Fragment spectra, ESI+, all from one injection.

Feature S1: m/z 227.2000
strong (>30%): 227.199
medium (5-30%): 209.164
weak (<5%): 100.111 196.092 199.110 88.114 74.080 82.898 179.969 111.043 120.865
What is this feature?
Not annotated. RT = 0.2 min

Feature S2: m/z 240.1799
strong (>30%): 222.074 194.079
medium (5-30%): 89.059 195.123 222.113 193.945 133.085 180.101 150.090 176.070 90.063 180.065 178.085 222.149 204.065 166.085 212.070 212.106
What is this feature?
Losses from the precursor: C2H7N to 195.123. Composition C10H26NO5+; not identified further. This scan alone may not settle the call. RT = 1.0 min

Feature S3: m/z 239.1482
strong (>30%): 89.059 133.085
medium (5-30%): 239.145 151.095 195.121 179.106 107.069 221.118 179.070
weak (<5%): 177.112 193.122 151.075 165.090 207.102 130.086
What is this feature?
Assigned ions: 195.121 C8H19O5+, 151.095 C6H15O4+, 133.085 C6H13O3+, 107.069 C4H11O3+, 89.059 C4H9O2+. Tentatively pentaethylene glycol, OCCOCCOCCOCCOCCO (C10H22O6, [M+H]+). Likely class: Organooxygen compounds. Confidence 0.60. RT = 0.7 min.
Chance of each structure for C10H22O6 [M+H]+: pentaethylene glycol, OCCOCCOCCOCCOCCO 0.60; none of these 0.40

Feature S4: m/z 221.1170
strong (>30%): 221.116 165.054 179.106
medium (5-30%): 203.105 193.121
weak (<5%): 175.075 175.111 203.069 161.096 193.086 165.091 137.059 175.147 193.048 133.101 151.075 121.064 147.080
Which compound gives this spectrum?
Losses from the precursor: H2O to 203.105, CO to 193.121, C2H2O to 179.106, C4H8 to 165.054. Fragments: 203.105 C13H15O2+, 193.121 C12H17O2+, 179.106 C11H15O2+, 175.111 C12H15O+, 165.054 C9H9O3+, 161.096 C11H13O+. Ion C13H17O3+, likely [M+H]+ of C13H16O3; structure open. Confidence 0.80. RT = 0.3 min

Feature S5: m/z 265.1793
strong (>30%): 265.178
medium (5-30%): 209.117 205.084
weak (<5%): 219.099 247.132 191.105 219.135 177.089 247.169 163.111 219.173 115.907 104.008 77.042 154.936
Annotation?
Losses from the precursor: H2O to 247.169, CH2O2 to 219.173, C4H8 to 209.117. Fragment formulas: 209.117 C12H17O3+, 191.105 C12H15O2+. Tentative composition C16H25O3+. RT = 0.4 min

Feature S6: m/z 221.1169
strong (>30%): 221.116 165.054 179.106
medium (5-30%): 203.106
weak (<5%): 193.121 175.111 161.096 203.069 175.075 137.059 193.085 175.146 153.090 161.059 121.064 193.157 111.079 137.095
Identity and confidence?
Losses from the precursor: H2O to 203.106, CO to 193.121, C2H2O to 179.106, C4H8 to 165.054. Fragment formulas: 203.106 C13H15O2+, 179.106 C11H15O2+, 165.054 C9H9O3+. Ion C13H17O3+, likely [M+H]+ of C13H16O3; structure open. Confidence 0.79. RT = 0.2 min

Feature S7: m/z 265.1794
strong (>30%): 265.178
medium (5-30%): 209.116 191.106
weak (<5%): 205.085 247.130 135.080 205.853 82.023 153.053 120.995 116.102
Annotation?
Losses from the precursor: C4H8 to 209.116. Ion C16H25O3+, likely [M+H]+ of C16H24O3; structure open. This scan alone may not settle the call. Confidence 0.70. RT = 0.1 min

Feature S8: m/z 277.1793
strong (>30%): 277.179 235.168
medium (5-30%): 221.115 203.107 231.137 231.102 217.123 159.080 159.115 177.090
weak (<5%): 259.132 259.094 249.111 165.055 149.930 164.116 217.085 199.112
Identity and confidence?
Losses from the precursor: C2H2O to 235.168, C2H6O to 231.137, C4H8 to 221.115. Ion C17H25O3+, likely [M+H]+ of C17H24O3; structure open. This scan alone may not settle the call. Confidence 0.72. RT = 0.2 min

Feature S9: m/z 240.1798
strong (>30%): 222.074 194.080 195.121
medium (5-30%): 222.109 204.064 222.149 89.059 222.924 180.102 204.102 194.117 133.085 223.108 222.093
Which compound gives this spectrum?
Losses from the precursor: C2H7N to 195.121. Composition C10H26NO5+; not identified further. This scan alone may not settle the call. RT = 1.0 min

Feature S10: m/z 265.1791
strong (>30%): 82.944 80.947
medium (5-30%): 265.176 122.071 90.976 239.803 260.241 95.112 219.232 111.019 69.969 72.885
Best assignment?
Tentative composition C16H25O3+. This scan alone may not settle the call. RT = 0.6 min

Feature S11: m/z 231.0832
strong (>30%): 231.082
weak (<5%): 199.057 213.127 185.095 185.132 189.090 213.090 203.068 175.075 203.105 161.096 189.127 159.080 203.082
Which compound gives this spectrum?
Losses from the precursor: CH4O to 199.057. Tentative composition C8H16NaO6+. Another ion of the same compound would help confirm this. RT = 1.0 min

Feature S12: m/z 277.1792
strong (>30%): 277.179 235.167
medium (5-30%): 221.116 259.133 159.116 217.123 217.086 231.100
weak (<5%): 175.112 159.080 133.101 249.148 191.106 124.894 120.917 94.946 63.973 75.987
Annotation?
Losses from the precursor: C2H4 to 249.148, C2H2O to 235.167, C4H8 to 221.116. Composition C17H25O3+; not identified further. This scan alone may not settle the call. Confidence 0.95. RT = 0.5 min.
Chance of each structure for C17H24O3 [M+H]+: 2-butyl-3-ethyl-7,7-dimethyl-6,8-dihydrochromene-4,5-dione, CCCCc1oc2c(c(=O)c1CC)C(=O)CC(C)(C)C2 0.11; 3,3-dimethyl-5,6-dipropoxy-2H-inden-1-one, CCCOc1cc2c(cc1OCCC)C(C)(C)CC2=O 0.08; COc1cc(C(C)=O)c(O)c2c1C(C)(C)CCC2(C)C 0.03; none of these 0.78

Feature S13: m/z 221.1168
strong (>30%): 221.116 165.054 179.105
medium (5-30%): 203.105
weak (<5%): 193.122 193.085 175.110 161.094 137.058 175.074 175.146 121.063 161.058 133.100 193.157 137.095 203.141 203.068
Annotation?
Losses from the precursor: H2O to 203.105, CO to 193.122, C2H2O to 179.105, C4H8 to 165.054. Fragments: 203.105 C13H15O2+, 193.122 C12H17O2+, 193.085 C11H13O3+, 179.105 C11H15O2+, 175.110 C12H15O+, 165.054 C9H9O3+. Ion C13H17O3+, likely [M+H]+ of C13H16O3; structure open. Confidence 0.79. RT = 0.4 min

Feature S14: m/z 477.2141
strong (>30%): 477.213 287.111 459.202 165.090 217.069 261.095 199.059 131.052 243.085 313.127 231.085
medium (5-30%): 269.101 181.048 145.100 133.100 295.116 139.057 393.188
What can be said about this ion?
Losses from the precursor: H2O to 459.202. Low-mass fragments fit 165.090 C10H13O2+, 145.100 C11H13+, 133.100 C10H13+. RT = 0.9 min

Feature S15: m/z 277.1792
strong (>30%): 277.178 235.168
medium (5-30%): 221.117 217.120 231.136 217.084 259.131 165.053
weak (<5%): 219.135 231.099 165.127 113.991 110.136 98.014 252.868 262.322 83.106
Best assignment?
Losses from the precursor: C2H2O to 235.168, C2H6O to 231.136, C4H8 to 221.117. Composition C17H25O3+; not identified further. This scan alone may not settle the call. Confidence 0.95. RT = 0.1 min

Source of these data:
Source given for the study: environmental samples
Instrument: LTQ Orbitrap Elite
Material: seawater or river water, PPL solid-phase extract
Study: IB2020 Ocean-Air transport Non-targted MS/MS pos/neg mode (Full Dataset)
